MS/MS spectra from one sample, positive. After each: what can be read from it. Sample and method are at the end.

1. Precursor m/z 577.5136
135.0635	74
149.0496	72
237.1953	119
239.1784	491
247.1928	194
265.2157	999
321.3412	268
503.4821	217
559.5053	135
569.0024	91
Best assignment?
The ion is C37H69O4+. A better scan would help confirm this. Retention 57.2 min.

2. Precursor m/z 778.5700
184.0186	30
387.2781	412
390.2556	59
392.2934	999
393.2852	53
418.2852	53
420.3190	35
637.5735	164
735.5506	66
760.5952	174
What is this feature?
Best ion formula, uncertain: C45H81NO7P+. Retention 54.4 min.

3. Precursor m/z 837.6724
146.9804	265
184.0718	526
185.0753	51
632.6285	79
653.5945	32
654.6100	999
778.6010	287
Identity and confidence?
Likely the lipid SM 42:1;O2 (C47H95N2O6P, [M+Na]+). Retention 55.1 min.
Fragment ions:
- 146.9804 = C2H5NaO4P+
- 654.6100 = C42H81NNaO2+ (loss of C5H14NO4P)
- 778.6010 = C44H86NNaO6P+ (loss of C3H9N)

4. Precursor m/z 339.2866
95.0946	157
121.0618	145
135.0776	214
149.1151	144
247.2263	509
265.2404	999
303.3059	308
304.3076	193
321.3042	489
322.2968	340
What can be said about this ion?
Best ion formula, uncertain: C21H39O3+. A better scan would help confirm this. Some main peaks are unassigned, so the spectrum may be mixed. Retention 56.6 min.

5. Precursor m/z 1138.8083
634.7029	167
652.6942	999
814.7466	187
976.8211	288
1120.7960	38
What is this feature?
Best ion formula, uncertain: C60H116NO18+. A better scan would help confirm this. Retention 56.9 min.

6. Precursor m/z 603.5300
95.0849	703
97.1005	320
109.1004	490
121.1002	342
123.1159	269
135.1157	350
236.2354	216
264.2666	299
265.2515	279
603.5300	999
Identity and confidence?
Likely formula C39H72O5 ([M+H-H2O]+, ion C39H71O4+). Class: Glycerolipids. Retention 54.5 min.
Fragment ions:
- 95.0849 = C7H11+
- 97.1005 = C7H13+
- 109.1004 = C8H13+
- 121.1002 = C9H13+
- 123.1159 = C9H15+
- 135.1157 = C10H15+
- 265.2515 = C18H33O+
- 603.5300 = C39H71O4+ (precursor)

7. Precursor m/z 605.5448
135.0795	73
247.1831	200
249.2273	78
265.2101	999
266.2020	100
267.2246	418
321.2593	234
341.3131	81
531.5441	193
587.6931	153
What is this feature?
Best ion formula, uncertain: C39H73O4+. A better scan would help confirm this. Retention 55.9 min.

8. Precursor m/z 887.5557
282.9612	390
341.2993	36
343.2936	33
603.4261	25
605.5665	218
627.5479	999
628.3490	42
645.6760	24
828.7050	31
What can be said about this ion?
Best ion formula, uncertain: C47H84O13P+. A better scan would help confirm this. Retention 55.8 min.

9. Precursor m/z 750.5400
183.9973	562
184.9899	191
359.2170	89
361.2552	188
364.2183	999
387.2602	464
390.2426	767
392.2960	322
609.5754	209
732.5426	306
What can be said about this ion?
Best ion formula, uncertain: C43H77NO7P+. A better scan would help confirm this. Retention 55.8 min.

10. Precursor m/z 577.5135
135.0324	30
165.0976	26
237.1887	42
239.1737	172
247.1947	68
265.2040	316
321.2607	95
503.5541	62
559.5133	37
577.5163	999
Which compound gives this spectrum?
The ion is C37H69O4+. A better scan would help confirm this. Retention 55.8 min.

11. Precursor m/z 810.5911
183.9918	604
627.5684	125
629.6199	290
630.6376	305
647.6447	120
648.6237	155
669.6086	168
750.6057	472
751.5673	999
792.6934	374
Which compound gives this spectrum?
Best ion formula, uncertain: C46H85NO8P+. A better scan would help confirm this. Retention 54.4 min.

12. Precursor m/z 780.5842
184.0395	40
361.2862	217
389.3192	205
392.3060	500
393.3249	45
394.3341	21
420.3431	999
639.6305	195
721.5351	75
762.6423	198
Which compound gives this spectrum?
Best ion formula, uncertain: C45H83NO7P+. A better scan would help confirm this. Retention 54.6 min.
Fragment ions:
- 361.2862 = C27H37+
- 420.3431 = C26H46NO3+

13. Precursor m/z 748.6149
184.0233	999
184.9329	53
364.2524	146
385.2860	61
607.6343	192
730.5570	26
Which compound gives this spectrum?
Best ion formula, uncertain: C42H87NO7P+. A better scan would help confirm this. Retention 55.5 min.

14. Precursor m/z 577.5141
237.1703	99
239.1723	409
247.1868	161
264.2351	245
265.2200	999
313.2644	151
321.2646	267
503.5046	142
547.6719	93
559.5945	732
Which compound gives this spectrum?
The ion is C37H69O4+. A better scan would help confirm this. Some main peaks are unassigned, so the spectrum may be mixed. Retention 54.7 min.

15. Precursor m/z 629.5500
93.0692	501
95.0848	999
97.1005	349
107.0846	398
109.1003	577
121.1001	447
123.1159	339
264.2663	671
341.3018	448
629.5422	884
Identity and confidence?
Fragments with one fitting formula: 123.1159 C9H15+, 121.1001 C9H13+, 109.1003 C8H13+, 107.0846 C8H11+, 97.1005 C7H13+, 95.0848 C7H11+, 93.0692 C7H9+. No formula scored well. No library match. Retention 55.7 min.

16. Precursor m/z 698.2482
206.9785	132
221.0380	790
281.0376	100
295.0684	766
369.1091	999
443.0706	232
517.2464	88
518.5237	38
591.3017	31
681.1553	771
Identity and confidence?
Reads as siloxane background ion. A better scan would help confirm this. Retention 56.2 min.

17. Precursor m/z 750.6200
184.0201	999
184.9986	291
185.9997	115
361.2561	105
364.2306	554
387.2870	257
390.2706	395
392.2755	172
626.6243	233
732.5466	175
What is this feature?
Best ion formula, uncertain: C45H84NO7+. A better scan would help confirm this. Some main peaks are unassigned, so the spectrum may be mixed. Retention 54.6 min.

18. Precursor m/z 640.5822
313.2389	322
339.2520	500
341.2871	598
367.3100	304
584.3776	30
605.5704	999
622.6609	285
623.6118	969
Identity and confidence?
Best ion formula, uncertain: C39H78NO5+. Retention 56.9 min.

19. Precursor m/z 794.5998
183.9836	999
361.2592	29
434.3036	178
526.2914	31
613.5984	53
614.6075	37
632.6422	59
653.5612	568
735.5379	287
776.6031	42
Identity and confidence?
Best ion formula, uncertain: C46H85NO7P+. A better scan would help confirm this. Retention 55.5 min.

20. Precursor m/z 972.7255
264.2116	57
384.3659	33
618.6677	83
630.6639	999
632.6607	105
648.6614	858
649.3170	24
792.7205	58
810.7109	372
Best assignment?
Likely formula C54H101NO13 ([M+H]+, ion C54H102NO13+). Class: Sphingolipids. A better scan would help confirm this. Retention 55.7 min.
Fragment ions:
- 648.6614 = C43H86NO2+
- 810.7109 = C49H96NO7+ (loss of C5H6O6)

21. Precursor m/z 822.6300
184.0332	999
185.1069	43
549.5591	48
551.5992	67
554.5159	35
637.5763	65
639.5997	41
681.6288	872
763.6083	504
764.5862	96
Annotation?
The ion is C48H89NO7P+. A better scan would help confirm this. Retention 54.0 min.

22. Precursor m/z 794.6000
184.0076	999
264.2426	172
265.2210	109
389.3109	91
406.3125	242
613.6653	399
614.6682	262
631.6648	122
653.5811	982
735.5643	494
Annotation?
Best ion formula, uncertain: C46H85NO7P+. A better scan would help confirm this. Retention 54.4 min.

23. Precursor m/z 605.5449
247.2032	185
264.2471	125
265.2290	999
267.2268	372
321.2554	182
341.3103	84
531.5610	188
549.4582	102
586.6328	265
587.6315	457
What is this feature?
Best ion formula, uncertain: C39H73O4+. Retention 54.9 min.

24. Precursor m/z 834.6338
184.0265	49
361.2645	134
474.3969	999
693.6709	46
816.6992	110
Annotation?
Best ion formula, uncertain: C49H89NO7P+. A better scan would help confirm this. Retention 56.7 min.

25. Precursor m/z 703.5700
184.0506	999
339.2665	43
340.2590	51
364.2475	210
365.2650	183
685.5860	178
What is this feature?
Tentative formulas, best first: C39H80N2O6P+, score 0.25. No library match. Retention 56.3 min.

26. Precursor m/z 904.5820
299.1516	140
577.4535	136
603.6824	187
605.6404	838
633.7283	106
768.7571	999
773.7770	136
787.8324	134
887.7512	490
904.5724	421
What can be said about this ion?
Best ion formula, uncertain: C47H87NO13P+. Some main peaks are unassigned, so the spectrum may be mixed. Retention 54.2 min.

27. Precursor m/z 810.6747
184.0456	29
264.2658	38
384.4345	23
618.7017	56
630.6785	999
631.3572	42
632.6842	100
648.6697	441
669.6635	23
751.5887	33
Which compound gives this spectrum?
The ion is C48H92NO8+. A better scan would help confirm this. Retention 57.0 min.

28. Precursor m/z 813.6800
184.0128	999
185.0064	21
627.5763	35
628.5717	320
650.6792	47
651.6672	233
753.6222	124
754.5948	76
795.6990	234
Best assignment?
Best ion formula, uncertain: C47H94N2O6P+. Retention 55.9 min.

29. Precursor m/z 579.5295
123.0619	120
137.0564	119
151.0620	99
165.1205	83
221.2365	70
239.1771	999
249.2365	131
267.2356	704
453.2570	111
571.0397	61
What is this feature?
The ion is C37H71O4+. A better scan would help confirm this. Retention 57.2 min.

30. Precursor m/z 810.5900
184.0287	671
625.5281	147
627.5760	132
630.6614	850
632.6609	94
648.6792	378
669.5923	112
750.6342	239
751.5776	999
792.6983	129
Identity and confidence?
Best ion formula, uncertain: C46H85NO8P+. A better scan would help confirm this. Some main peaks are unassigned, so the spectrum may be mixed. Retention 55.6 min.

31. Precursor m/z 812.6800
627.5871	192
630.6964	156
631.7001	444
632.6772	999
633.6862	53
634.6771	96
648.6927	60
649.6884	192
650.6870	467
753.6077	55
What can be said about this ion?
Best ion formula, uncertain: C48H92NO8+. What was isolated is the M+2 isotope of that ion. Retention 57.2 min.

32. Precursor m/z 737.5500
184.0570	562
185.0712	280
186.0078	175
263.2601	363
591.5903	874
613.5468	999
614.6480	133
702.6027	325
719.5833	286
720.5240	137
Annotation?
Best ion formula, uncertain: C42H78N2O6P+. A better scan would help confirm this. Retention 55.6 min.

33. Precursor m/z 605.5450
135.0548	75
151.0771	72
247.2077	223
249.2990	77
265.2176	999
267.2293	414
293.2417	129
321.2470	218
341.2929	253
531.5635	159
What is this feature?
Best ion formula, uncertain: C39H73O4+. Retention 57.0 min.

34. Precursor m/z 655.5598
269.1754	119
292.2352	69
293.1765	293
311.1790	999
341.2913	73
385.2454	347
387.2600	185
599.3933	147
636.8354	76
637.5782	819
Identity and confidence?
The ion is C43H75O4+. A better scan would help confirm this. Retention 56.5 min.

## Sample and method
Sample origin: Homo sapiens
MS platform: LTQ Orbitrap Velos
Preparation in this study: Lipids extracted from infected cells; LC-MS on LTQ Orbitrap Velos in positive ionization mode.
Dose: MOI 5
Material: cells
Strain: 2B4
Method: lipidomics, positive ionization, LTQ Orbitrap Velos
Treatment: icSARS-CoV infection
Time: 36 h post-infection
Dataset: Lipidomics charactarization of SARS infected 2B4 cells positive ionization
Tags: proteomics
MassIVE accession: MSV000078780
